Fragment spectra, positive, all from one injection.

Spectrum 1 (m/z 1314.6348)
LARGE [> 15 %]: 155.070 217.107 [C10H17O5+] 173.081 [C8H13O4+] 111.044 [C6H7O2+]. SMALL [≤ 15 %]: 156.073 83.050 [C5H7O+] 433.206 [C20H33O10+] 389.180 [C18H29O9+] 129.055 [C6H9O3+] 127.075 [C7H11O2+].
ID: Ion C60H100NO30+, likely [2M+NH4]+ of C30H48O15; structure open. Class: Carboxylic acids and derivatives. This ion alone may not settle the call. Elutes at 6.4 min.

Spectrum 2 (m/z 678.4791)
LARGE [> 15 %]: 89.060 [C4H9O2+] 133.086 [C6H13O3+] 291.231 [C19H31O2+] 247.205 [C17H27O+] 87.045 [C4H7O2+] 177.112 [C8H17O4+] 85.102 [C6H13+] 103.076 [C5H11O2+] 121.065 [C8H9O+]. SMALL [≤ 15 %]: 165.091 [C10H13O2+].
ID: Tentatively CCCCCCCCCc1ccc(OCCOCCOCCOCCOCCOCCOCCOCCOCCOCCO)cc1 or a related isomer (C35H64O11, [M+NH4]+). Elutes at 6.6 min.
Structure candidates for C35H64O11 [M+NH4]+, most likely first: CCCCCCCCCc1ccc(OCCOCCOCCOCCOCCOCCOCCOCCOCCOCCO)cc1: 0.18; CCCCCCC(C)(C)c1ccc(OCCOCCOCCOCCOCCOCCOCCOCCOCCOCCO)cc1: 0.14; CC(C)CC(C)CC(C)c1ccc(OCCOCCOCCOCCOCCOCCOCCOCCOCCOCCO)cc1: 0.06; not listed: 0.62

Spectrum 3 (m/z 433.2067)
LARGE [> 15 %]: 155.070 433.206 [precursor] 173.081 [C8H13O4+] 217.107 [C10H17O5+]. SMALL [≤ 15 %]: 111.044 [C6H7O2+] 156.073 389.180 [C18H29O9+ (loss of C2H4O)] 83.050 [C5H7O+] 127.075 [C7H11O2+] 129.055.
ID: Tentatively 1,4,7,14,17,20-hexaoxacyclohexacosane-8,13,21,26-tetrone, O=C1CCCCC(=O)OCCOCCOC(=O)CCCCC(=O)OCCOCCO1 (C20H32O10, [M+H]+). Elutes at 6.7 min.
Structure candidates for C20H32O10 [M+H]+, most likely first: 1,4,7,14,17,20-hexaoxacyclohexacosane-8,13,21,26-tetrone, O=C1CCCCC(=O)OCCOCCOC(=O)CCCCC(=O)OCCOCCO1: 0.67; not listed: 0.33

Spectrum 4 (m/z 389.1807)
LARGE [> 15 %]: 155.070 149.023 [C8H5O3+] 389.180 [precursor] 173.081 [C8H13O4+] 217.107 [C10H17O5+] 111.044 [C6H7O2+]. SMALL [≤ 15 %]: 156.074 83.050 [C5H7O+] 167.034 [C8H7O4+] 129.054 [C6H9O3+].
ID: Tentatively 1,4,7,14,17-pentaoxacyclotricosane-8,13,18,23-tetrone, O=C1CCCCC(=O)OCCOC(=O)CCCCC(=O)OCCOCCO1 (C18H28O9, [M+H]+). Elutes at 6.4 min.
Structure candidates for C18H28O9 [M+H]+, most likely first: 1,4,7,14,17-pentaoxacyclotricosane-8,13,18,23-tetrone, O=C1CCCCC(=O)OCCOC(=O)CCCCC(=O)OCCOCCO1: 0.65; not listed: 0.35

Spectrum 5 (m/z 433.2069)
LARGE [> 15 %]: 155.070 433.206 [precursor] 173.081 [C8H13O4+] 217.107 [C10H17O5+] 111.044 [C6H7O2+]. SMALL [≤ 15 %]: 156.073 389.180 [C18H29O9+ (loss of C2H4O)] 83.050 [C5H7O+] 127.075 [C7H11O2+] 129.055.
ID: Tentatively 1,4,7,14,17,20-hexaoxacyclohexacosane-8,13,21,26-tetrone, O=C1CCCCC(=O)OCCOCCOC(=O)CCCCC(=O)OCCOCCO1 (C20H32O10, [M+H]+). Elutes at 6.4 min.
Structure candidates for C20H32O10 [M+H]+, most likely first: 1,4,7,14,17,20-hexaoxacyclohexacosane-8,13,21,26-tetrone, O=C1CCCCC(=O)OCCOCCOC(=O)CCCCC(=O)OCCOCCO1: 0.67; not listed: 0.33

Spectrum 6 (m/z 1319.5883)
LARGE [> 15 %]: 1319.587 [precursor]. SMALL [≤ 15 %]: 155.070 217.109 1272.094 173.082 [C8H13O4+] 455.195 [C22H31O10+] 1126.720 103.077 495.574 638.555.
ID: Tentative composition C60H96NaO30+. Elutes at 6.4 min.
Structure candidates for C60H96O30 [M+Na]+, most likely first: CC1OC(OC2C(O)C(CO)OC(OC3C(OC4C(O)CC5(C)C(CCC6(C)C5CC=C5C7CC(C)(C)CCC7(C(=O)OC7OC(CO)C(O)C(O)C7O)CCC56C)C4(C)C(=O)O)OC(CO)C(O)C3O)C2OC2OC(CO)C(O)C(O)C2O)C(O)C(O)C1O: 0.11; CC1OC(OC2C(CO)OC(OCC3OC(OC(=O)C45CCC(C)(C)CC4C4=CCC6C7(C)CC(O)C(OC8OC(CO)C(O)C(O)C8O)C(C)(C(=O)O)C7CCC6(C)C4(C)CC5)C(OC4OC(CO)C(O)C(O)C4O)C(O)C3O)C(O)C2O)C(O)C(O)C1O: 0.05; CC1(C)CCC2(C(=O)OC3OC(COC4OC(CO)C(O)C(O)C4OC4OC(CO)C(O)C(O)C4O)C(O)C(OC4OC(CO)C(O)C(O)C4O)C3O)CCC3(C)C(=CCC4C5(C)CCC(OC6OC(CO)C(O)C(O)C6O)C(C)(C(=O)O)C5CCC43C)C2C1: 0.04; CC1(C)CCC2(C(=O)OC3OC(COC4OC(CO)C(O)C(O)C4OC4OC(CO)C(O)C(O)C4O)C(O)C(OC4OC(CO)C(O)C(O)C4O)C3O)CCC3(C)C(=CCC4C5(C)CCC(O)C(C)(C(=O)OC6OC(CO)C(O)C(O)C6O)C5CCC43C)C2C1: 0.03; not listed: 0.77

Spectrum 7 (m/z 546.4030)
LARGE [> 15 %]: 89.060 133.086 121.065 [C8H9O+] 291.231 [C19H31O2+] 247.205 [C17H27O+] 165.091 [C10H13O2+] 85.102 [C6H13+] 177.112 529.373 [C29H53O8+ (loss of NH3)] 403.232 [C20H35O8+].
ID: Tentatively CCCCCCCCCc1ccc(OCCOCCOCCOCCOCCOCCOCCO)cc1 or a related isomer (C29H52O8, [M+NH4]+). Elutes at 6.7 min.
Structure candidates for C29H52O8 [M+NH4]+, most likely first: CCCCCCCCCc1ccc(OCCOCCOCCOCCOCCOCCOCCO)cc1: 0.22; CCCCCCC(C)(C)c1ccc(OCCOCCOCCOCCOCCOCCOCCO)cc1: 0.18; not listed: 0.60

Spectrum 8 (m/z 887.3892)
LARGE [> 15 %]: 887.387 [precursor] 155.070 103.076 [C5H11O2+]. SMALL [≤ 15 %]: 173.081 [C8H13O4+] 111.044 [C6H7O2+] 217.107 [C10H17O5+] 147.101 [C7H15O3+] 433.205 156.074 83.050 [C5H7O+].
ID: Ion C40H64NaO20+, likely [M+Na]+ of C40H64O20; structure open. This ion alone may not settle the call. Elutes at 6.6 min.

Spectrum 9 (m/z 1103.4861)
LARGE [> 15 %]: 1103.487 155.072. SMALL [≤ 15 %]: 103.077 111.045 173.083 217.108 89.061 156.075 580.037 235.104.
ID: Tentative composition C50H80NaO25+. This ion alone may not settle the call. Elutes at 6.4 min.

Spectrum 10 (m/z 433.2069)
LARGE [> 15 %]: 155.070 433.206 [precursor] 173.081 [C8H13O4+] 217.107 [C10H17O5+] 111.044 [C6H7O2+]. SMALL [≤ 15 %]: 156.073 389.180 [C18H29O9+ (loss of C2H4O)] 83.050 [C5H7O+] 127.075 [C7H11O2+] 129.055.
ID: Tentatively 1,4,7,14,17,20-hexaoxacyclohexacosane-8,13,21,26-tetrone, O=C1CCCCC(=O)OCCOCCOC(=O)CCCCC(=O)OCCOCCO1 (C20H32O10, [M+H]+). Elutes at 6.6 min.
Structure candidates for C20H32O10 [M+H]+, most likely first: 1,4,7,14,17,20-hexaoxacyclohexacosane-8,13,21,26-tetrone, O=C1CCCCC(=O)OCCOCCOC(=O)CCCCC(=O)OCCOCCO1: 0.67; not listed: 0.33

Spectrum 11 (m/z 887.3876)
LARGE [> 15 %]: 887.387 [precursor]. SMALL [≤ 15 %]: 155.070 103.076 [C5H11O2+] 173.081 [C8H13O4+] 217.107 [C10H17O5+] 111.044 [C6H7O2+] 89.060 [C4H9O2+] 147.103 219.079 [C14H12NaO+] 156.076.
ID: Ion C40H64NaO20+, likely [M+Na]+ of C40H64O20; structure open. This ion alone may not settle the call. Elutes at 6.5 min.

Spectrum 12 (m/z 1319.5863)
LARGE [> 15 %]: 1319.586 [precursor]. SMALL [≤ 15 %]: 155.070 156.075 671.289 217.108 [C10H17O5+] 111.045 [C6H7O2+] 173.082 [C8H13O4+] 455.194 [C22H31O10+] 817.333 535.756.
ID: Ion C60H96NaO30+, likely [2M+Na]+ of C30H48O15; structure open. Class: Carboxylic acids and derivatives. This ion alone may not settle the call. Elutes at 6.3 min.

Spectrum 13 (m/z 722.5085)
LARGE [> 15 %]: 89.060 [C4H9O2+] 133.086 [C6H13O3+] 103.076 [C5H11O2+] 87.045 [C4H7O2+] 291.231 [C19H31O2+] 247.205 [C17H27O+] 177.112 [C8H17O4+] 85.102 [C6H13+] 155.070. SMALL [≤ 15 %]: 121.065 [C8H9O+].
ID: Tentatively CCCCCCCCCc1ccc(OCCOCCOCCOCCOCCOCCOCCOCCOCCOCCOCCO)cc1 or a related isomer (C37H68O12, [M+NH4]+). Elutes at 6.6 min.
Structure candidates for C37H68O12 [M+NH4]+, most likely first: CCCCCCCCCc1ccc(OCCOCCOCCOCCOCCOCCOCCOCCOCCOCCOCCO)cc1: 0.34; CCCCCCC(C)(C)c1ccc(OCCOCCOCCOCCOCCOCCOCCOCCOCCOCCOCCO)cc1: 0.09; CCC(C)CCC(CC)c1ccc(OCCOCCOCCOCCOCCOCCOCCOCCOCCOCCOCCO)cc1: 0.04; not listed: 0.53

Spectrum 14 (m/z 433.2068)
LARGE [> 15 %]: 155.070 433.206 [precursor] 173.081 [C8H13O4+] 217.107 [C10H17O5+] 111.044 [C6H7O2+]. SMALL [≤ 15 %]: 156.073 389.180 [C18H29O9+ (loss of C2H4O)] 83.050 [C5H7O+] 127.075 [C7H11O2+] 129.055.
ID: Tentatively 1,4,7,14,17,20-hexaoxacyclohexacosane-8,13,21,26-tetrone, O=C1CCCCC(=O)OCCOCCOC(=O)CCCCC(=O)OCCOCCO1 (C20H32O10, [M+H]+). Elutes at 6.5 min.
Structure candidates for C20H32O10 [M+H]+, most likely first: 1,4,7,14,17,20-hexaoxacyclohexacosane-8,13,21,26-tetrone, O=C1CCCCC(=O)OCCOCCOC(=O)CCCCC(=O)OCCOCCO1: 0.67; not listed: 0.33

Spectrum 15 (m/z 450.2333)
LARGE [> 15 %]: 155.070 433.207 [C20H33O10+ (loss of NH3)] 173.081 [C8H13O4+] 217.107 [C10H17O5+] 434.210. SMALL [≤ 15 %]: 111.044 [C6H7O2+] 389.180 [C18H29O9+ (loss of C2H7NO)] 156.074 103.076 [C5H11O2+] 285.009.
ID: Likely 1,4,7,14,17,20-hexaoxacyclohexacosane-8,13,21,26-tetrone, O=C1CCCCC(=O)OCCOCCOC(=O)CCCCC(=O)OCCOCCO1 (C20H32O10, [M+NH4]+). Elutes at 6.4 min.
Structure candidates for C20H32O10 [M+NH4]+, most likely first: 1,4,7,14,17,20-hexaoxacyclohexacosane-8,13,21,26-tetrone, O=C1CCCCC(=O)OCCOCCOC(=O)CCCCC(=O)OCCOCCO1: 0.74; not listed: 0.26

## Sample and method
Source: Homo sapiens
Acquired on: Q Exactive
Preparation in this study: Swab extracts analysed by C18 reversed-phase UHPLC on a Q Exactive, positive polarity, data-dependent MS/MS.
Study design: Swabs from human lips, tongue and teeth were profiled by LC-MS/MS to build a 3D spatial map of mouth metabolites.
Material: mouth swab
Method: C18 RP-UHPLC, Q Exactive, positive mode
Study: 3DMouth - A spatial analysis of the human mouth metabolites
